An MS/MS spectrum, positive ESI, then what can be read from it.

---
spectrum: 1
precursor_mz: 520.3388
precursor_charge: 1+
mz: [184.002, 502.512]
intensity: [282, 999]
Ion formula probably C26H51NO7P+. A better scan would help confirm this. Much of the strong signal is not assigned to this ion. Eluted at 83.2 min. CE 35.

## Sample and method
Listed for the study as a whole: Petroselinum crispum, blank sample
Instrument: LTQ-FT (Thermo Fisher Scientific)
Run details: tissue: shoot; treatment: cultivation shelf grown; cultivar: Paramount; organism: Petroselinum crispum
Study: LC-MS analysis of parsley
Repository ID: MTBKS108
